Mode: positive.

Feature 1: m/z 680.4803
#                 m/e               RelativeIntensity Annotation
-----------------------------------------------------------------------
1                 663.4513          100.0             C42H64O4P+ loss of NH3
2                 495.2676          57.6              C30H40O4P+
3                 365.1376          44.2
4                 664.4589          42.7              C42H65O4P+•
5                 551.3289          39.4              C34H48O4P+
6                 439.2031          35.7              C26H32O4P+
7                 607.3931          34.5              C38H56O4P+ loss of C4H11N
8                 337.1031          25.1
9                 677.4087          24.8
10                383.1397          20.8              C22H24O4P+
11                552.3281          19.6
12                608.3986          17.4              C38H57O4P+•
13                496.2697          16.3
14                87.0432           15.1
15                117.0919          14.9
16                327.0782          13.2              C18H16O4P+
17                99.0802           12.5              C6H11O+
18                496.3350          12.4
Which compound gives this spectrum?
Likely Tris(2,4-di-tert-butylphenyl)phosphate, CC(C)(C)c1ccc(OP(=O)(Oc2ccc(C(C)(C)C)cc2C(C)(C)C)Oc2ccc(C(C)(C)C)cc2C(C)(C)C)c(C(C)(C)C)c1 (C42H63O4P, [M+NH4]+). Confidence 0.77. RT 616 s.
Structure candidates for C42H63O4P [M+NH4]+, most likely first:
Tris(2,4-di-tert-butylphenyl)phosphate, CC(C)(C)c1ccc(OP(=O)(Oc2ccc(C(C)(C)C)cc2C(C)(C)C)Oc2ccc(C(C)(C)C)cc2C(C)(C)C)c(C(C)(C)C)c1, p=0.77
other, p=0.23

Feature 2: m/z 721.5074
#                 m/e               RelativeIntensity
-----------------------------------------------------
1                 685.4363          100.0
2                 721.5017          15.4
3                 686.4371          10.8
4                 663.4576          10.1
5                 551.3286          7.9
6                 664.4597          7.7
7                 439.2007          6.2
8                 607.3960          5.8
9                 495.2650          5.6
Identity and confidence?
Ion formula probably C44H70N2O4P+. Another ion of the same compound would help confirm this. Some main peaks are unassigned, so the spectrum may be mixed. RT 617 s.

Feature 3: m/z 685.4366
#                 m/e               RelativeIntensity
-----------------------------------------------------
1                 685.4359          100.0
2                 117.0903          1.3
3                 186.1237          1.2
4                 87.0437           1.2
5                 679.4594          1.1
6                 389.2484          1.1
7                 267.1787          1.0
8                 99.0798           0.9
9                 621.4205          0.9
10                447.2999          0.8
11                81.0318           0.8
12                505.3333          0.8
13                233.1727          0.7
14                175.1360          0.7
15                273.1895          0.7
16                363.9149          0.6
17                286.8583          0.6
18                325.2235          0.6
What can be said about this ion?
Ion formula probably C42H63NaO4P+. Another ion of the same compound would help confirm this. RT 618 s.

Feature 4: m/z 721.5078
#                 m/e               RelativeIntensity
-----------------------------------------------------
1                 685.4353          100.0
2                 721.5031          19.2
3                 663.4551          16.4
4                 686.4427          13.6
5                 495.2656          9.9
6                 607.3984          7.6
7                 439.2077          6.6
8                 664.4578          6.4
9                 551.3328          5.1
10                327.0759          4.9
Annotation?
Ion formula probably C44H70N2O4P+. Another ion of the same compound would help confirm this. Some main peaks are unassigned, so the spectrum may be mixed. RT 618 s.

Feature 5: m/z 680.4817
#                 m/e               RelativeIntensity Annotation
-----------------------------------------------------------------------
1                 663.4520          100.0             C42H64O4P+ loss of NH3
2                 365.1351          58.1
3                 495.2649          53.1              C30H40O4P+
4                 439.2041          44.5              C26H32O4P+
5                 551.3275          41.1              C34H48O4P+
6                 664.4561          31.2
7                 337.1032          29.7
8                 607.3912          27.2              C38H56O4P+ loss of C4H11N
9                 677.4083          22.6
10                366.1400          19.9
11                383.1421          19.4              C22H24O4P+
12                267.1795          16.8
13                621.4172          16.2
14                467.3094          15.1
15                678.4164          13.8
16                496.2661          13.7
17                447.2883          12.9
18                552.3361          12.3              C34H49O4P+•
What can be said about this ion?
Likely Tris(2,4-di-tert-butylphenyl)phosphate, CC(C)(C)c1ccc(OP(=O)(Oc2ccc(C(C)(C)C)cc2C(C)(C)C)Oc2ccc(C(C)(C)C)cc2C(C)(C)C)c(C(C)(C)C)c1 (C42H63O4P, [M+NH4]+). Confidence 0.76. RT 618 s.
Structure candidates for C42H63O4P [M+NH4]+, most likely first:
Tris(2,4-di-tert-butylphenyl)phosphate, CC(C)(C)c1ccc(OP(=O)(Oc2ccc(C(C)(C)C)cc2C(C)(C)C)Oc2ccc(C(C)(C)C)cc2C(C)(C)C)c(C(C)(C)C)c1, p=0.76
other, p=0.24

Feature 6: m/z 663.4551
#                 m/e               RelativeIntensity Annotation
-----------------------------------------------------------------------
1                 663.4559          100.0             C42H64O4P+ (precursor)
2                 495.2661          42.0              C30H40O4P+
3                 551.3298          27.1              C34H48O4P+
4                 607.3909          25.7              C38H56O4P+ loss of C4H8
5                 439.2083          25.4
6                 608.3979          23.9              C38H57O4P+•
7                 496.2739          21.4              C30H41O4P+•
8                 327.0762          16.9
9                 383.1411          14.1              C22H24O4P+
10                87.0432           11.9
11                384.1456          11.3
12                552.3295          11.1
13                440.2100          9.0
14                251.0463          8.1               C12H12O4P+
15                158.9689          7.8
16                607.3431          5.1
17                123.1170          5.0               C9H15+
18                121.8926          3.9
Identity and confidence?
Likely Tris(2,4-di-tert-butylphenyl)phosphate, CC(C)(C)c1ccc(OP(=O)(Oc2ccc(C(C)(C)C)cc2C(C)(C)C)Oc2ccc(C(C)(C)C)cc2C(C)(C)C)c(C(C)(C)C)c1 (C42H63O4P, [M+H]+). Confidence 0.80. RT 618 s.
Structure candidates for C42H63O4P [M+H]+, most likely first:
Tris(2,4-di-tert-butylphenyl)phosphate, CC(C)(C)c1ccc(OP(=O)(Oc2ccc(C(C)(C)C)cc2C(C)(C)C)Oc2ccc(C(C)(C)C)cc2C(C)(C)C)c(C(C)(C)C)c1, p=0.80
other, p=0.20

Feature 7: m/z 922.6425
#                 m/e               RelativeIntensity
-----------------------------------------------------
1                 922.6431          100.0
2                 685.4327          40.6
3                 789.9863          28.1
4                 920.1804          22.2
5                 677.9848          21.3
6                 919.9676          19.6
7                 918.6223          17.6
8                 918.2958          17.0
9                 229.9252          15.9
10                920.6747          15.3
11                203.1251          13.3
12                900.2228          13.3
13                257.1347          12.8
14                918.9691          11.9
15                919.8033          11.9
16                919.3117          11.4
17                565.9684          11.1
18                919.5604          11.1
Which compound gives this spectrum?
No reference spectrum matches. Formula: undetermined. RT 619 s.

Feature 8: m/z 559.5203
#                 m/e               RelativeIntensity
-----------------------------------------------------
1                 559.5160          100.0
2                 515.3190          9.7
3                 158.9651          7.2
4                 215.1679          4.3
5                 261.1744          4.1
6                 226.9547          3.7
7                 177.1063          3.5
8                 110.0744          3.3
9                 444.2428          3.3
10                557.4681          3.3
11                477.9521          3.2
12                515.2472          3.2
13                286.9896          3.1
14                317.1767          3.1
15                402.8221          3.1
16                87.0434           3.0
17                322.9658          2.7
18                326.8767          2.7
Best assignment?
Ion formula probably C34H68N2NaO2+. Another ion of the same compound would help confirm this. RT 622 s.

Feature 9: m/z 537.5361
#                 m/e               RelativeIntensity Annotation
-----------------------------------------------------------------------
1                 282.2794          100.0             C18H36NO+
2                 537.5364          53.1              C34H69N2O2+ (precursor)
3                 283.2832          19.4
4                 299.3054          19.4              C18H39N2O+
5                 281.2950          16.5              C18H37N2+
6                 300.3092          4.4
Best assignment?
Tentatively N-[2-(hexadecanoylamino)ethyl]hexadecanamide, CCCCCCCCCCCCCCCC(=O)NCCNC(=O)CCCCCCCCCCCCCCC or a related isomer (C34H68N2O2, [M+H]+). Confidence 0.68. RT 627 s.
Structure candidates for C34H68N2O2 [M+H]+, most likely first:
N-[2-(hexadecanoylamino)ethyl]hexadecanamide, CCCCCCCCCCCCCCCC(=O)NCCNC(=O)CCCCCCCCCCCCCCC, p=0.68
other, p=0.32

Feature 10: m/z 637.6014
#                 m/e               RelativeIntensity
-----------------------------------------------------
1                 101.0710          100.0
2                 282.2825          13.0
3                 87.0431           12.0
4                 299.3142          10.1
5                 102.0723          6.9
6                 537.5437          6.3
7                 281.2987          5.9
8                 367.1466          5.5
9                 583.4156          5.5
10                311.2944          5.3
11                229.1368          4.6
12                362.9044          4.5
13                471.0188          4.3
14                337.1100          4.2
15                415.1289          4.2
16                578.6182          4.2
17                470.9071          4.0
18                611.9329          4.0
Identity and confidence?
Likely inorganic or metal-containing ion. This scan alone may not settle the call. Confidence 0.77. RT 627 s.

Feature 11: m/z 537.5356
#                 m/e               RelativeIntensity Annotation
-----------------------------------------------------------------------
1                 282.2803          100.0             C18H36NO+
2                 537.5358          85.9              C34H69N2O2+ (precursor)
3                 299.3065          20.8              C18H39N2O+
4                 283.2823          18.5
5                 281.2948          17.9              C18H37N2+
6                 300.3084          4.8
Best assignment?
Tentatively N-[2-(hexadecanoylamino)ethyl]hexadecanamide, CCCCCCCCCCCCCCCC(=O)NCCNC(=O)CCCCCCCCCCCCCCC or a related isomer (C34H68N2O2, [M+H]+). Confidence 0.68. RT 627 s.
Structure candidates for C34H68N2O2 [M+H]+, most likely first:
N-[2-(hexadecanoylamino)ethyl]hexadecanamide, CCCCCCCCCCCCCCCC(=O)NCCNC(=O)CCCCCCCCCCCCCCC, p=0.68
other, p=0.32

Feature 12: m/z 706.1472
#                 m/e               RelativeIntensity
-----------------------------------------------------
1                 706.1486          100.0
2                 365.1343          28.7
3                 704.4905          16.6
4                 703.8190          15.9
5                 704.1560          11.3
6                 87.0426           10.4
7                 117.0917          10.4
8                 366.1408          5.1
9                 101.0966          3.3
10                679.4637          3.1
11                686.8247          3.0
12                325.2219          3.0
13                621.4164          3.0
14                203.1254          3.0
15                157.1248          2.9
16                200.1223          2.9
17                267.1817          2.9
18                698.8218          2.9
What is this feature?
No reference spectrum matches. Formula: undetermined. Low-mass fragments fit 117.0917 C6H13O2+, 101.0966 C6H13O+. RT 627 s.

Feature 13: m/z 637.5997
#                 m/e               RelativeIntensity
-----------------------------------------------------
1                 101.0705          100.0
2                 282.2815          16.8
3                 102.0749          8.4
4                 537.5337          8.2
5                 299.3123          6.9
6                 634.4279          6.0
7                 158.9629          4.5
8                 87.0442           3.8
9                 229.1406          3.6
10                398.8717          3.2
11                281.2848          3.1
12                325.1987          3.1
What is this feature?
Likely inorganic or metal-containing ion. This scan alone may not settle the call. Confidence 0.78. RT 628 s.

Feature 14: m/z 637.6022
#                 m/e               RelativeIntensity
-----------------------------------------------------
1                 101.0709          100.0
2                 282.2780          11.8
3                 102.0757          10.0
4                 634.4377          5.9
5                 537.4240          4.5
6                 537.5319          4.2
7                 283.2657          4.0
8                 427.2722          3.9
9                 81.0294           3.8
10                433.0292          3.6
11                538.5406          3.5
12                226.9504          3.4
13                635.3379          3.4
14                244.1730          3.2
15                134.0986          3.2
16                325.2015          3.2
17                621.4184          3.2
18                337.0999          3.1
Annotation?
Likely inorganic or metal-containing ion. This scan alone may not settle the call. Confidence 0.77. RT 628 s.

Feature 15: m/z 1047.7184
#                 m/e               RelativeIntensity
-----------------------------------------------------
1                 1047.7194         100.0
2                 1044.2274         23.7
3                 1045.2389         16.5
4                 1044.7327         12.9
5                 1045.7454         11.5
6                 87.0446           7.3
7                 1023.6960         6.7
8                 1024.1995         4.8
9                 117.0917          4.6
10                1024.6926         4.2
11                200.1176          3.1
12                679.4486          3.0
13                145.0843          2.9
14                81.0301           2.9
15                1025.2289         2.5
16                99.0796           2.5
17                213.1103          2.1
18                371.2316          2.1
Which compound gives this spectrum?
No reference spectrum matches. Formula: undetermined. Low-mass fragments fit 117.0917 C6H13O2+, 87.0446 C4H7O2+. RT 629 s.

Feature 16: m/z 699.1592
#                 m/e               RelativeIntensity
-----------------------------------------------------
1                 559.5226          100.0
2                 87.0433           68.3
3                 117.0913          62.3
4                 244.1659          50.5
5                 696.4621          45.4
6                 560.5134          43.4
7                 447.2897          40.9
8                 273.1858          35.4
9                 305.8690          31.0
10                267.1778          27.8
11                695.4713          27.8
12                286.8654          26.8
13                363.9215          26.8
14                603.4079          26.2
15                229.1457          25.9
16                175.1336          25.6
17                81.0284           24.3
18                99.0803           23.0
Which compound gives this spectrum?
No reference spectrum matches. Formula: undetermined. Low-mass fragments fit 117.0913 C6H13O2+, 99.0803 C6H11O+, 87.0433 C4H7O2+. RT 630 s.

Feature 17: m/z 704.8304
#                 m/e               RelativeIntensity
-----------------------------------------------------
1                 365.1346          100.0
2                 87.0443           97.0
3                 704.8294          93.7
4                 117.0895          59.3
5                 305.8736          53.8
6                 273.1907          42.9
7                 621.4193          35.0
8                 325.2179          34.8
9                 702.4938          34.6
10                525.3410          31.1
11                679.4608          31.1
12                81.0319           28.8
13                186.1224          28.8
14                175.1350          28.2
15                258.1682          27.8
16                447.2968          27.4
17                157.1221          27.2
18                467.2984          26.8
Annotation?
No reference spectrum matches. Formula: undetermined. Low-mass fragments fit 87.0443 C4H7O2+. RT 630 s.

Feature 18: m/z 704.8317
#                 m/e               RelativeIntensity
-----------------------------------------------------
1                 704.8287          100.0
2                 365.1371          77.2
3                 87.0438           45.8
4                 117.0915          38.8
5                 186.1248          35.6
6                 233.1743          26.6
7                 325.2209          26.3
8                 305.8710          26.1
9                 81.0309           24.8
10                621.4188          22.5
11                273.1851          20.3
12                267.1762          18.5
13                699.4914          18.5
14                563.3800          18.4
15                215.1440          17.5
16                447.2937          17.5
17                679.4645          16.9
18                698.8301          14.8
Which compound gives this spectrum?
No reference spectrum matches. Formula: undetermined. Low-mass fragments fit 117.0915 C6H13O2+, 87.0438 C4H7O2+. RT 631 s.

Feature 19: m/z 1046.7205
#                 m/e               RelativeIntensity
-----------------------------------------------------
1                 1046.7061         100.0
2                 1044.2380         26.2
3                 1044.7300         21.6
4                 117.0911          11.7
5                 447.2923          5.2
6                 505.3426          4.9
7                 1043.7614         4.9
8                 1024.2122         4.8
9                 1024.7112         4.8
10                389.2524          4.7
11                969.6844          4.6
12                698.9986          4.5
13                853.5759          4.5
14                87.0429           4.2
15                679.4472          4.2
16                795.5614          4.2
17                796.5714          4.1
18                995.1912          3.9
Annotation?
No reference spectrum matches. Formula: undetermined. Low-mass fragments fit 117.0911 C6H13O2+. RT 631 s.

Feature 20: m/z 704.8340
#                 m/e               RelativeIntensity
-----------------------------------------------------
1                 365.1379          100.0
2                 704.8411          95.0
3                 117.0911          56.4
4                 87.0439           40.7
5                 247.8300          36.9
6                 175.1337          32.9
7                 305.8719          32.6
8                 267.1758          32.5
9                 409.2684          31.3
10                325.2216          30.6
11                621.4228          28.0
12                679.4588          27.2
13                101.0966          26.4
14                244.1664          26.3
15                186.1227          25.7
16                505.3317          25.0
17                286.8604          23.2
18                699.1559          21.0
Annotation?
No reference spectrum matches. Formula: undetermined. Low-mass fragments fit 117.0911 C6H13O2+, 101.0966 C6H13O+, 87.0439 C4H7O2+. RT 633 s.

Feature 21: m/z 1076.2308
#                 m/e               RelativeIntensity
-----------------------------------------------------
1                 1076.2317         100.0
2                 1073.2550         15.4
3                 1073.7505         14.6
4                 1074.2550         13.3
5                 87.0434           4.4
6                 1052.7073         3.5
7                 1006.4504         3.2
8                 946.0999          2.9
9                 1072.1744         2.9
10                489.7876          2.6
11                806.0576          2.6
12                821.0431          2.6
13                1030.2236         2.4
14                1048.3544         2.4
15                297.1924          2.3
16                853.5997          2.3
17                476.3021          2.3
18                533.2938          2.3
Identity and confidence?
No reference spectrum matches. Formula: undetermined. Precursor loses CH2O2 to 1030.2236. Low-mass fragments fit 87.0434 C4H7O2+. RT 640 s.

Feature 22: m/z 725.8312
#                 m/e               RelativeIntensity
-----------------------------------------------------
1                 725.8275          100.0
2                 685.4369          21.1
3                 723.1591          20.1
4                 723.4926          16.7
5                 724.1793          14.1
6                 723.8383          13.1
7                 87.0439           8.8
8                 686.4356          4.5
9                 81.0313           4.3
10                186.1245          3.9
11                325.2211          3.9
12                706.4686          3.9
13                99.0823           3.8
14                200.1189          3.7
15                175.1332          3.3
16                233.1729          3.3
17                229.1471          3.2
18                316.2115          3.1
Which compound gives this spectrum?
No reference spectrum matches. Formula: undetermined. Low-mass fragments fit 87.0439 C4H7O2+. RT 645 s.

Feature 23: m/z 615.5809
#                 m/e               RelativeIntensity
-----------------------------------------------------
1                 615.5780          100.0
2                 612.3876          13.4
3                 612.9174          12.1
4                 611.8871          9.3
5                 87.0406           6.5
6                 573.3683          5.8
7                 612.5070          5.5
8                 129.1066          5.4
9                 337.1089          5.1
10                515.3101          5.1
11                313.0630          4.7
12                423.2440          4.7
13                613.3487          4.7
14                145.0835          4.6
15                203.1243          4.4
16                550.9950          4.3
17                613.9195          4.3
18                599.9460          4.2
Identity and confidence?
Ion formula probably C38H76N2NaO2+. Another ion of the same compound would help confirm this. RT 646 s.

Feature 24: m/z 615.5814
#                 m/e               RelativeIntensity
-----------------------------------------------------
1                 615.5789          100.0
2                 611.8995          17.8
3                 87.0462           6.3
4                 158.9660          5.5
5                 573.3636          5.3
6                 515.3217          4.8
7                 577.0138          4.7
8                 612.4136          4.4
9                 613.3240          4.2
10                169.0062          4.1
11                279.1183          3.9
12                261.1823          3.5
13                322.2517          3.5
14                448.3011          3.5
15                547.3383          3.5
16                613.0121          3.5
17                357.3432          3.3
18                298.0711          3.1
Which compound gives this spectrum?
Ion formula probably C38H76N2NaO2+. Another ion of the same compound would help confirm this. RT 647 s.

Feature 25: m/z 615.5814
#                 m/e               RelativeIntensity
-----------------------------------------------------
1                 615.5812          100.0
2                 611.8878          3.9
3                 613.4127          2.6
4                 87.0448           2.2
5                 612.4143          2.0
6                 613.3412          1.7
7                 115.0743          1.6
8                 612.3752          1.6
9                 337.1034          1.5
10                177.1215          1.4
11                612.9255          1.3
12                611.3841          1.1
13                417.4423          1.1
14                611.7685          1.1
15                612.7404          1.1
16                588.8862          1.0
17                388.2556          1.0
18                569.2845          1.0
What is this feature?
Ion formula probably C38H76N2NaO2+. Another ion of the same compound would help confirm this. RT 648 s.

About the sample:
Organism or sample type: Homo sapiens
MS platform: maXis
Material: feces
Data set: Danone fermentation study
